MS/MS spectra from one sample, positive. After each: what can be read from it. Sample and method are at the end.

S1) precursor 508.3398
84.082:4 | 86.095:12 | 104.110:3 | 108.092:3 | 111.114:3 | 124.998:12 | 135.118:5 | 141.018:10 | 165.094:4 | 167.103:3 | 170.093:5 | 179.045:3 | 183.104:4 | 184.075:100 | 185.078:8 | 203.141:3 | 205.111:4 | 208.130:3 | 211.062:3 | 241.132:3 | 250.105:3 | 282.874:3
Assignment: Likely formula C25H50NO7P ([M+H]+, ion C25H51NO7P+). Likely class: Glycerophospholipids. (p = 0.91). Observed at 3.4 min.
Peaks: 86.095 = C5H12N+ | 124.998 = C2H6O4P+ | 135.118 = C10H15+ | 141.018 = C6H5O4+ | 170.093 = C5H17NO3P+

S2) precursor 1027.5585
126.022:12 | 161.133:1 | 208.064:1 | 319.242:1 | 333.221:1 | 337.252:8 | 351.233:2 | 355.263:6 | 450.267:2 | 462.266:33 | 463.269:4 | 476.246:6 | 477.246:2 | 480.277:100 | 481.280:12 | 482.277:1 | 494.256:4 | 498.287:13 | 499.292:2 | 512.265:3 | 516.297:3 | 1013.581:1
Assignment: Tentative composition C52H87N2O14S2+. Likely class: Steroids and steroid derivatives. (p = 0.62). Observed at 2.1 min.
Peaks: 126.022 = C2H8NO3S+

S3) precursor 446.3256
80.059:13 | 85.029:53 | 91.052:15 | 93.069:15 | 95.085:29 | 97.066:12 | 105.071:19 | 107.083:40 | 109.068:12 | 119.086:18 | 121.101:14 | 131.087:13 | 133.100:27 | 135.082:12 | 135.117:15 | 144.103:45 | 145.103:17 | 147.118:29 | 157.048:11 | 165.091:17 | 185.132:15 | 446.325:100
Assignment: Likely formula C27H45NO5 ([M+H-H2O]+, ion C27H44NO4+). (p = 0.84). Observed at 3.4 min.
Peaks: 85.029 = C4H5O2+ | 93.069 = C7H9+ | 95.085 = C7H11+ | 97.066 = C6H9O+ | 105.071 = C8H9+ | 119.086 = C9H11+ | 121.101 = C9H13+ | 131.087 = C10H11+ | 135.082 = C9H11O+ | 135.117 = C10H15+ | 144.103 = C7H14NO2+ | 147.118 = C11H15+ | 165.091 = C10H13O2+ | 185.132 = C14H17+ | 446.325 = precursor

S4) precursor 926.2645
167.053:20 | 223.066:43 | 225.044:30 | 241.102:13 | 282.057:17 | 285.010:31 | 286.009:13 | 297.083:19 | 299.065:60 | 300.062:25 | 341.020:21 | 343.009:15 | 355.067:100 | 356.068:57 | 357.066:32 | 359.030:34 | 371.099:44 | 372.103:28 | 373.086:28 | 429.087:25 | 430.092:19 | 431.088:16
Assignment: Likely siloxane background ion. (p = 0.95). Observed at 7.6 min.

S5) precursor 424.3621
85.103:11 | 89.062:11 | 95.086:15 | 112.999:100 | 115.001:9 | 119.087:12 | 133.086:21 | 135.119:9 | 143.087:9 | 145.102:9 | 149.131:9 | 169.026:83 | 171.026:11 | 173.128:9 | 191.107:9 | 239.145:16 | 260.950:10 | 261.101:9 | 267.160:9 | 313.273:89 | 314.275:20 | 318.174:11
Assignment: Tentative composition C22H50NO6+. This scan alone may not settle the call. Some main peaks are unassigned, so the spectrum may be mixed. Observed at 4.5 min.

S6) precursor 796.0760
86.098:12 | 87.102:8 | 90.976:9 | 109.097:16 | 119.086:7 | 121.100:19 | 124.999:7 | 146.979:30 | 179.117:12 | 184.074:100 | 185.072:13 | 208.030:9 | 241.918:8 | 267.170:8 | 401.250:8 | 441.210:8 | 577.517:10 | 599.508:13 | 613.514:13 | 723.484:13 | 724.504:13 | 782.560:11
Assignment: By mass alone: 119.086 C9H11+, 86.098 C5H12N+. Observed at 5.6 min.

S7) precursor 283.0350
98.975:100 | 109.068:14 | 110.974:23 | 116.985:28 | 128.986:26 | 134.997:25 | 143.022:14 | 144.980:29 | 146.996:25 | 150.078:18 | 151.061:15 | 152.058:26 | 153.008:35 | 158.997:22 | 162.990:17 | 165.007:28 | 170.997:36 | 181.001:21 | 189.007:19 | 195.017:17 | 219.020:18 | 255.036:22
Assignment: Losses from the precursor: CH2O2 + H2O to 219.020. Observed at 0.3 min.

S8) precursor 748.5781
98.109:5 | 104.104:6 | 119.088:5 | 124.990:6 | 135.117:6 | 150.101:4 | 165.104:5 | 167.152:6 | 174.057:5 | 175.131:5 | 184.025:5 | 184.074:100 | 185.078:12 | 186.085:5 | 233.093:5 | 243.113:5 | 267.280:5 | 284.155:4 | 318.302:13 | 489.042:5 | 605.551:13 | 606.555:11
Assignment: Probably PC 33:0, C41H82NO8P, as [M+H]+. (p = 0.76). Observed at 6.5 min.
Peaks: 135.117 = C10H15+ | 184.025 = C7H6NO5+ | 233.093 = C10H18O4P+ | 243.113 = C12H20O3P+ | 318.302 = C18H40NO3+ | 605.551 = C39H73O4+ | 606.555 = C35H77NO4P+

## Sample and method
Organism or sample type: Mus musculus
MS platform: impact
Genotype: ApoE knockout
Material: feces
Dataset: ApoE-Knockout Mice Hypoxia Antibiotics
Keywords: Fecal, Mouse, Hypoxia
